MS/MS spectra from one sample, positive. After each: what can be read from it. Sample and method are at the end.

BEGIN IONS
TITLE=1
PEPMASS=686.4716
175.1522 1
221.0879 4
281.0514 1
341.0065 3
343.0118 4
355.0742 6
357.0647 6
429.0874 13
430.0788 4
431.0859 12
521.4460 6
521.4781 7
527.3661 1
545.4547 100 C35H61O4+ (loss of C2H8NO4P)
END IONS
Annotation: Tentative composition C37H69NO8P+. Estimated probability 0.72.

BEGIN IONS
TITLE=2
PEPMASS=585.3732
102.0919 3 C5H12NO+
184.1664 7
202.1057 4 C9H16NO4+
284.1821 6 C15H26NO4+
302.1937 1 C15H28NO5+
385.2746 3
402.2078 1 C19H32NO8+ (loss of C11H21NO)
467.3359 1
467.3511 1 C26H47N2O5+ (loss of C4H6O4)
485.2870 2
485.3580 2 C26H49N2O6+ (loss of C4H4O3)
585.3752 100 C30H53N2O9+ (precursor)
END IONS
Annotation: Tentative composition C30H53N2O9+. Estimated probability 0.66.

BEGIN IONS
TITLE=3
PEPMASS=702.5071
86.0944 2
184.0736 100
522.4876 1
559.5031 2
561.4990 27 C33H70O4P+ (loss of C5H3NO4)
702.5103 24 C38H73NO8P+ (precursor)
END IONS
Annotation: A weak lead: PC 30:2, C38H72NO8P, [M+H]+. Estimated probability 0.67.

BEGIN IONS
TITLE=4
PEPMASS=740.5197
587.5402 1
599.4973 100 C37H68NaO4+ (loss of C2H8NO4P)
END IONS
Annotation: Likely the lipid PE 34:1 (C39H76NO8P, [M+Na]+). Another ion of the same compound would help confirm this. Estimated probability 0.79.

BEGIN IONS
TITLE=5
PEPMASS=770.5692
86.0956 1
184.0733 100
629.5488 22 C41H73O4+ (loss of C2H8NO4P)
734.5615 5
770.5807 45
END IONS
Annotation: Tentative composition C43H81NO8P+. Estimated probability 0.81.

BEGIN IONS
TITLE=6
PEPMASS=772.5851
184.0719 100 C5H15NO4P+
185.0705 1
198.0905 1
631.5201 1
704.4948 5
704.5357 7 C42H75NO5P+ (loss of CH8O3)
772.5864 50 C43H83NO8P+ (precursor)
END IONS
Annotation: Likely formula C43H82NO8P ([M+H]+, ion C43H83NO8P+). Likely class: Glycerophospholipids. Estimated probability 0.88.

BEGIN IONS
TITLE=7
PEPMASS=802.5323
135.0841 3
184.0733 100
599.4797 3
619.4846 7
735.5425 3
743.4538 32 C41H69NaO8P+ (loss of C3H9N)
743.5150 3
END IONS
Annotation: Tentative composition C44H78NNaO8P+. Another ion of the same compound would help confirm this. Estimated probability 0.82.

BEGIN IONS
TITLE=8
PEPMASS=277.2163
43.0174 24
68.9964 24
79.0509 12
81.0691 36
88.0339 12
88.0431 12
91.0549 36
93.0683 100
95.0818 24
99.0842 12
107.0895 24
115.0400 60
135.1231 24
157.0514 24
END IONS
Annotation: Tentative composition C18H29O2+. Some main peaks are unassigned, so the spectrum may be mixed.

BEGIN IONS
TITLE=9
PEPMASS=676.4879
184.0755 100 C12H10NO+
535.4598 35
535.5117 6 C35H67O3+ (loss of CH4NO5P)
676.4962 29 C36H71NO8P+ (precursor)
END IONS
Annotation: Likely formula C36H70NO8P ([M+H]+, ion C36H71NO8P+). Estimated probability 0.81.

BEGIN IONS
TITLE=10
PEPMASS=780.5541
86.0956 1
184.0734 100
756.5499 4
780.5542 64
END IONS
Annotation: Tentative composition C42H80NNaO8P+. Likely class: Glycerophospholipids. Another ion of the same compound would help confirm this. Estimated probability 0.86.

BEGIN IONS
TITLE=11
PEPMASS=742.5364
599.5039 1
601.5182 100 C39H69O4+ (loss of C2H8NO4P)
END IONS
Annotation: Tentative composition C41H77NO8P+. Likely class: Glycerophospholipids. Estimated probability 0.81.

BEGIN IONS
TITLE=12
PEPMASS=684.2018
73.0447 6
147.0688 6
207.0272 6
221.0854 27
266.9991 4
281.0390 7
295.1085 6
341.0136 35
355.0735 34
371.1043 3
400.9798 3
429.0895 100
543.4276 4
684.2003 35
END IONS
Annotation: Likely siloxane background ion. Estimated probability 0.95.

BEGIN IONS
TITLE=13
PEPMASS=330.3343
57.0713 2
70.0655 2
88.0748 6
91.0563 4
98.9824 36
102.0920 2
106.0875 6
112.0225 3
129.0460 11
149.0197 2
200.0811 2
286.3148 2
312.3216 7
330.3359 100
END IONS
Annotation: Likely formula C20H40O2 ([M+NH4]+, ion C20H44NO2+).

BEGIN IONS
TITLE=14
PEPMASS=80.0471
42.0340 2 C2H4N+ (loss of CH3Na)
53.0357 16
78.0279 2
80.0481 100 C3H7NNa+ (precursor)
END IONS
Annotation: Tentative composition C3H7NNa+. Estimated probability 0.68.
Candidates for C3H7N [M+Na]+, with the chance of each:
propan-1-imine, CCC=N (7%)
Acetone imine, CC(C)=N (3%)
other (90%)

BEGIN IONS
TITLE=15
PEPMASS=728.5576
71.0848 2
85.0989 2
99.1150 1
587.5366 100 C39H71O3+ (loss of C2H8NO4P)
END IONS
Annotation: Tentative composition C41H79NO7P+. Likely class: Glycerophospholipids. Estimated probability 0.76.

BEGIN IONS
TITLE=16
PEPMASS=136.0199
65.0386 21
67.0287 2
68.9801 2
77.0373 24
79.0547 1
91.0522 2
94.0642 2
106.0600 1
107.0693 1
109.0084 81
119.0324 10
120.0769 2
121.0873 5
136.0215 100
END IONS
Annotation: Composition C7H6NS+; not identified further.

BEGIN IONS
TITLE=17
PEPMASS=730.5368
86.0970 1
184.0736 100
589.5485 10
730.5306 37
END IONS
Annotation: Likely formula C40H76NO8P ([M+H]+, ion C40H77NO8P+). Likely class: Glycerophospholipids. Estimated probability 0.86.

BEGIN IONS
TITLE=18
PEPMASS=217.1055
43.0526 4
45.0344 41 C2H5O+ (loss of C8H12O4)
55.0166 4
55.0530 69 C4H7+ (loss of C6H10O5)
57.0716 4
69.0679 6 C5H9+ (loss of C5H8O5)
73.0631 4
83.0467 100
101.0577 19 C5H9O2+ (loss of C5H8O3)
111.0424 99 C6H7O2+ (loss of C4H10O3)
113.0602 7 C6H9O2+ (loss of C4H8O3)
127.0703 6
155.0703 38 C8H11O3+ (loss of C2H6O2)
173.0816 9 C8H13O4+ (loss of C2H4O)
END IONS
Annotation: Tentative composition C10H17O5+. Estimated probability 0.80.

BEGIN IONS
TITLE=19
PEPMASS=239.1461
43.0202 2
45.0332 100 C2H5O+ (loss of C8H18O5)
83.0820 1
87.0431 2
89.0582 49 C4H9O2+ (loss of C6H14O4)
95.0860 2
101.0741 1
107.0679 2
119.0799 2
130.0838 1
133.0846 3
END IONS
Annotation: Tentatively pentaethylene glycol, OCCOCCOCCOCCOCCO (C10H22O6, [M+H]+). Likely class: Organooxygen compounds. Estimated probability 0.66.
Candidates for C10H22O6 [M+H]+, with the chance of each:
pentaethylene glycol, OCCOCCOCCOCCOCCO (66%)
other (34%)

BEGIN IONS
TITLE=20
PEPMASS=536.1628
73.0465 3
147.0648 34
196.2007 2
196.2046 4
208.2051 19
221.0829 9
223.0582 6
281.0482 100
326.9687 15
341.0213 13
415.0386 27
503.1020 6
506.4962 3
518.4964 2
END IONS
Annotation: Likely siloxane background ion. Estimated probability 0.95.

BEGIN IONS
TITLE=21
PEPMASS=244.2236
55.0538 100 C4H7+ (loss of C10H23NO2)
56.0481 61 C3H6N+ (loss of C11H24O2)
57.0692 17 C4H9+ (loss of C10H21NO2)
67.0541 59 C5H7+ (loss of C9H23NO2)
68.0490 9 C4H6N+ (loss of C10H24O2)
69.0699 70 C5H9+ (loss of C9H21NO2)
79.0548 37 C6H7+ (loss of C8H23NO2)
81.0717 42
82.0649 20 C5H8N+ (loss of C9H22O2)
83.0847 23 C6H11+ (loss of C8H19NO2)
93.0698 12 C7H9+ (loss of C7H21NO2)
95.0875 24
196.2034 24 C13H26N+ (loss of CH4O2)
208.2119 13
END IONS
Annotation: Tentative composition C14H30NO2+. Estimated probability 0.53.

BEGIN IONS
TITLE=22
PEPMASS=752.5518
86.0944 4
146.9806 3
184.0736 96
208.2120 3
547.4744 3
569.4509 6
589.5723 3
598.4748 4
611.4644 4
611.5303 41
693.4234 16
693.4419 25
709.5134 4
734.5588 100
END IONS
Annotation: Tentative composition C43H79NO7P+. Another ion of the same compound would help confirm this.

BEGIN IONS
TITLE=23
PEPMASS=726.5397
155.0121 1
184.0678 5
335.2518 26
392.2673 2
392.2979 5
518.4774 2
518.5221 3
546.4834 2
546.5227 5 C36H68NO2+ (loss of C5H9O5P)
563.5013 2
575.5120 100 C34H72O4P+ (loss of C7H5NO3)
575.5692 3
585.5157 46
716.5060 5
END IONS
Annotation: Tentative composition C41H77NO7P+. Estimated probability 0.71.

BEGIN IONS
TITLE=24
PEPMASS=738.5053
597.4863 100 C39H65O4+ (loss of C2H8NO4P)
732.5521 1
END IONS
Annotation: Tentative composition C41H73NO8P+. Estimated probability 0.81.

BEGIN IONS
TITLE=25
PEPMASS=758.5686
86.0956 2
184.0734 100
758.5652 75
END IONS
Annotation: Likely formula C42H80NO8P ([M+H]+, ion C42H81NO8P+). Likely class: Glycerophospholipids. Estimated probability 0.88.

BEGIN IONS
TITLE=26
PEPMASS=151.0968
43.0183 2
45.0332 100 C2H5O+ (loss of C4H10O3)
65.0385 2
77.0397 2
79.0584 2
94.0397 2
END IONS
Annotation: Likely Triethylene glycol, OCCOCCOCCO (C6H14O4, [M+H]+). Likely class: Organooxygen compounds. Estimated probability 0.76.
Candidates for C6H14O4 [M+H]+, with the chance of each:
Triethylene glycol, OCCOCCOCCO (76%)
other (24%)

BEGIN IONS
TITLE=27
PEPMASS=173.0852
43.0192 4
44.0484 4
55.0548 7 C4H7+ (loss of C2H6N4S)
70.0549 7
71.0612 70 C3H7N2+ (loss of C3H6N2S)
76.0213 88 C2H6NS+ (loss of C4H7N3)
83.0450 7
100.0684 4
103.0297 100
110.0582 4
118.0628 5
129.0334 13
158.0589 7
173.0866 26 C6H13N4S+ (precursor)
END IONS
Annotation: Composition C6H13N4S+; not identified further. Likely class: Organonitrogen compounds. Estimated probability 0.99.

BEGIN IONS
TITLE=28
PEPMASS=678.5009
184.0736 100
537.4839 4 C34H65O4+ (loss of C2H8NO4P)
678.5043 19 C36H73NO8P+ (precursor)
END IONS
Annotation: Likely the lipid PC 28:0 (C36H72NO8P, [M+H]+). Estimated probability 0.72.

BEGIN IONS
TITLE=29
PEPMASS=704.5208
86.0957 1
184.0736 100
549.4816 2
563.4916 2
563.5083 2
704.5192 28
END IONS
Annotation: Likely formula C38H74NO8P ([M+H]+, ion C38H75NO8P+). Estimated probability 0.70.
